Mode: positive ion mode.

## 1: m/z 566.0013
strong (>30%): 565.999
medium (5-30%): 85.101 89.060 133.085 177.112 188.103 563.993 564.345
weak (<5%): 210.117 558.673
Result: Low-mass fragments fit 89.060 C4H9O2+, 85.101 C6H13+. tR 6.1 min.

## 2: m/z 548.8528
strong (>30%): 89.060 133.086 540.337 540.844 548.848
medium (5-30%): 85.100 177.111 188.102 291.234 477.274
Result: Low-mass fragments fit 89.060 C4H9O2+, 85.100 C6H13+. tR 6.2 min.

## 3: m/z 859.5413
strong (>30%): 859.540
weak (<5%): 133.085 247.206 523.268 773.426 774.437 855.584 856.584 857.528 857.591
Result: Best ion formula, uncertain: C43H80NaO15+. This scan alone may not settle the call. tR 6.2 min.

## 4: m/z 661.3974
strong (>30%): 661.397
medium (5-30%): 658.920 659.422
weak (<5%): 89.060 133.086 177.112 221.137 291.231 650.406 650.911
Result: Best ion formula, uncertain: C30H61O15+. tR 6.2 min.

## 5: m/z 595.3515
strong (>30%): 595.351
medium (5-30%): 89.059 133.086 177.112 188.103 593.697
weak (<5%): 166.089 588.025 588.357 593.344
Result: Low-mass fragments fit 89.059 C4H9O2+. tR 6.1 min.

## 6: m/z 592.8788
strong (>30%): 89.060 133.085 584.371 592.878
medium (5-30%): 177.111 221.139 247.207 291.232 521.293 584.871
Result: Low-mass fragments fit 89.060 C4H9O2+. tR 6.2 min.

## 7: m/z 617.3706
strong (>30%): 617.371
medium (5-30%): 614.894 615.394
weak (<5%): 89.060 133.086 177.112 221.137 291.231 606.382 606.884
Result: Low-mass fragments fit 89.060 C4H9O2+. tR 6.2 min.

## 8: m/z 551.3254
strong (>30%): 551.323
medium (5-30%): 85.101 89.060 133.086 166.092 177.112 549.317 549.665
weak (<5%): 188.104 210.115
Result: Low-mass fragments fit 133.086 C6H13O3+, 89.060 C4H9O2+, 85.101 C6H13+. tR 6.1 min.

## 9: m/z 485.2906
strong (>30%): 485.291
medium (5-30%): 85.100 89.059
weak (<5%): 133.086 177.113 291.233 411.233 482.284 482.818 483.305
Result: Low-mass fragments fit 133.086 C6H13O3+, 89.059 C4H9O2+, 85.100 C6H13+. tR 6.2 min.

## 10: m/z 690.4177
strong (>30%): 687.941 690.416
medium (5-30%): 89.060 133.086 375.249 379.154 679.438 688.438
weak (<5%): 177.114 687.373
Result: Low-mass fragments fit 133.086 C6H13O3+, 89.060 C4H9O2+. tR 6.3 min.

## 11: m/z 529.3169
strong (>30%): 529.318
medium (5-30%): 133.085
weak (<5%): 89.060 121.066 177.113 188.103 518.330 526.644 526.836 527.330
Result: Best ion formula, uncertain: C31H45O7+. This scan alone may not settle the call. tR 6.2 min.

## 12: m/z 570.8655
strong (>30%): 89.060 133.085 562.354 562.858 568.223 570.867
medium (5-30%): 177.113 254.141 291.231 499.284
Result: Low-mass fragments fit 89.060 C4H9O2+. tR 6.2 min.

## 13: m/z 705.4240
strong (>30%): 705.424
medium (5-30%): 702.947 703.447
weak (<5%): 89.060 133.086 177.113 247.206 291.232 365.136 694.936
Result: Low-mass fragments fit 133.086 C6H13O3+, 89.060 C4H9O2+. tR 6.1 min.

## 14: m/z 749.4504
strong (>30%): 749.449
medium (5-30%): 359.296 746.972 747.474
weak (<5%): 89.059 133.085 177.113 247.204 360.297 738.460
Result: Low-mass fragments fit 89.059 C4H9O2+. tR 6.1 min.

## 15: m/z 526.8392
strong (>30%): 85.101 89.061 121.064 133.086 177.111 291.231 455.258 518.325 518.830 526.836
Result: Low-mass fragments fit 133.086 C6H13O3+, 89.061 C4H9O2+, 85.101 C6H13+. tR 6.2 min.

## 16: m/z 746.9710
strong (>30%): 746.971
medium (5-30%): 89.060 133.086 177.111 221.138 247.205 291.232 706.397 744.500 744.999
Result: Low-mass fragments fit 133.086 C6H13O3+, 89.060 C4H9O2+. tR 6.1 min.

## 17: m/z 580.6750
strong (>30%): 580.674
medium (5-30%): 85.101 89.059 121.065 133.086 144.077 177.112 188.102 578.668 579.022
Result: Low-mass fragments fit 133.086 C6H13O3+, 121.065 C8H9O+, 89.059 C4H9O2+, 85.101 C6H13+. tR 6.1 min.

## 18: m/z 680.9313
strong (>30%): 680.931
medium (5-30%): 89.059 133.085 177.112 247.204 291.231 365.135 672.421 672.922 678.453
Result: Low-mass fragments fit 89.059 C4H9O2+. tR 6.1 min.

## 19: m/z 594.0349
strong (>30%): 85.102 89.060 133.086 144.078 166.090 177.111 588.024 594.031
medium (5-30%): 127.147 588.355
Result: Low-mass fragments fit 133.086 C6H13O3+, 127.147 C9H19+, 89.060 C4H9O2+. tR 6.1 min.

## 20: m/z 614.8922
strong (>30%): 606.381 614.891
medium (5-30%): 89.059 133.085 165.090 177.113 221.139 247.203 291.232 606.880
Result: Low-mass fragments fit 89.059 C4H9O2+. tR 6.2 min.

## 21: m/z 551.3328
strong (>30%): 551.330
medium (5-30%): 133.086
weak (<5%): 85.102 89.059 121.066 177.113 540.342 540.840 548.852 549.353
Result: Low-mass fragments fit 121.066 C8H9O+, 89.059 C4H9O2+, 85.102 C6H13+. tR 6.2 min.

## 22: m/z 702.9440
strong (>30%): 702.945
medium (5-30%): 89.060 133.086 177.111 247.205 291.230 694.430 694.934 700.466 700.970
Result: Low-mass fragments fit 89.060 C4H9O2+. tR 6.1 min.

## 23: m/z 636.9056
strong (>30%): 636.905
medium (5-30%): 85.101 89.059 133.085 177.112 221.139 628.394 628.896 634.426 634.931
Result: Low-mass fragments fit 89.059 C4H9O2+, 85.101 C6H13+. tR 6.2 min.

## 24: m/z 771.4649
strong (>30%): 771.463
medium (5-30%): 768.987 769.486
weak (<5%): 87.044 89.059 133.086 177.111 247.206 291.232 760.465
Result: Low-mass fragments fit 89.059 C4H9O2+, 87.044 C4H7O2+. tR 6.1 min.

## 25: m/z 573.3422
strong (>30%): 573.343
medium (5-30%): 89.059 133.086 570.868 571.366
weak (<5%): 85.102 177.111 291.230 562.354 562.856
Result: Low-mass fragments fit 89.059 C4H9O2+, 85.102 C6H13+. tR 6.2 min.

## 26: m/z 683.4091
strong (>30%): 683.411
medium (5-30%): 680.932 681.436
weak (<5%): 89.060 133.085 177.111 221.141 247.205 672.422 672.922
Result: Low-mass fragments fit 89.060 C4H9O2+. tR 6.2 min.

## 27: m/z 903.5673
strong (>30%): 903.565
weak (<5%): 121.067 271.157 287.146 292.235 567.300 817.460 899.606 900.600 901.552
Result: Best ion formula, uncertain: C45H84NaO16+. Another ion of the same compound would help confirm this. tR 6.2 min.

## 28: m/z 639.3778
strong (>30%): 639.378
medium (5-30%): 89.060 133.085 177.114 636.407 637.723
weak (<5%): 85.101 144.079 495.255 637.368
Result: Low-mass fragments fit 89.060 C4H9O2+, 85.101 C6H13+. tR 6.1 min.

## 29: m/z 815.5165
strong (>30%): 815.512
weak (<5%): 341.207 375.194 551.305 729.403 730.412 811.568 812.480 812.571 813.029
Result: Best ion formula, uncertain: C41H76NaO14+. Another ion of the same compound would help confirm this. tR 6.3 min.

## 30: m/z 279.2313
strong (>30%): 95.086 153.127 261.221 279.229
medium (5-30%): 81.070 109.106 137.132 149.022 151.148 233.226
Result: Losses from the precursor: H2O to 261.221, CH2O2 to 233.226. Formula candidates: C18H31O2+, score 0.90. Assuming C18H31O2+: fragment formulas: 261.221 C18H29O+, 233.226 C17H29+, 153.127 C10H17O+, 151.148 C11H19+, 137.132 C10H17+, 95.086 C7H11+, 81.070 C6H9+. tR 6.3 min.

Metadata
Species: Homo sapiens
MS platform: maXis
Study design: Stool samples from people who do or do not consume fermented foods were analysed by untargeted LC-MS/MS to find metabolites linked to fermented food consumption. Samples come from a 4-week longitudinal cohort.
Material: feces
Title: Danone fermentation study
Tags: fecal, fermentation, fermented foods
